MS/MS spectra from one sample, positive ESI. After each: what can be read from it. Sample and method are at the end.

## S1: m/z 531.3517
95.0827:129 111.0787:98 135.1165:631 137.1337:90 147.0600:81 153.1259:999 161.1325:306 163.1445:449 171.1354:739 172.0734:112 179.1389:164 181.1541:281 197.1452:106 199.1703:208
Tentatively CCCCC=CCCCC(CC(=O)OC(CCCCCCC)CC(=O)O)OC1OC(C)C(O)C(O)C1O or a related isomer (C28H50O9, [M+H]+). Likely class: Fatty Acyls. Confidence 0.52. Observed at 5.6 min.
Annotated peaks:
199.1703: C12H23O2+
161.1325: C12H17+
153.1259: C10H17O+
137.1337: C10H17+
135.1165: C10H15+
111.0787: C7H11O+
Possible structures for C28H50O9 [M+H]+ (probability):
CCCCC=CCCCC(CC(=O)OC(CCCCCCC)CC(=O)O)OC1OC(C)C(O)C(O)C1O 41%
CCCCCCCC=CC(CC(=O)O)OC(=O)CC(CCCCCCC)OC1OC(C)C(O)C(O)C1O (in silico) 4%
none of these 55%

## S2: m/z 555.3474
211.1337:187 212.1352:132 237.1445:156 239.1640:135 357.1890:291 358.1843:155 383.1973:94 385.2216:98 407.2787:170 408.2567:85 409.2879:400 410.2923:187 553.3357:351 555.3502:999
Tentatively CCCCCCCCCC(CC(=O)O)OC(=O)CC(CCCCCCC)OC1OC(C)C(O)C(O)C1O or a related isomer (C28H52O9, [M+Na]+). Likely class: Fatty Acyls. Confidence 0.52. Observed at 5.6 min.
Annotated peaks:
555.3502: C28H52NaO9+ precursor
409.2879: C22H42NaO5+
407.2787: C22H40NaO5+
237.1445: C12H22NaO3+
211.1337: C12H19O3+
Possible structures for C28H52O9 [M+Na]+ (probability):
CCCCCCCCCC(CC(=O)O)OC(=O)CC(CCCCCCC)OC1OC(C)C(O)C(O)C1O 44%
CCCCCCCCCC(CC(=O)OC(CCCCCCC)CC(=O)O)OC1OC(C)C(O)C(O)C1O 11%
none of these 45%

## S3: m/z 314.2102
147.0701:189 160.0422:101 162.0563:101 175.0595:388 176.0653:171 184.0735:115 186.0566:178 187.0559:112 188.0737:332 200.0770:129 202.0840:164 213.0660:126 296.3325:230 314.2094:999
Best ion formula, uncertain: C20H28NO2+. Much of the strong signal is not assigned to this ion. Observed at 5.7 min.

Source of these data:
Organism: Pseudomonas aeruginosa
Instrument: microTOF LC
Preparation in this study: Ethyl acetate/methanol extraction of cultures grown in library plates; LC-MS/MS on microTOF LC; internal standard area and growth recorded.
Strain: PA14
Genotype: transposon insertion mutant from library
Extract: ethyl acetate/methanol
Project: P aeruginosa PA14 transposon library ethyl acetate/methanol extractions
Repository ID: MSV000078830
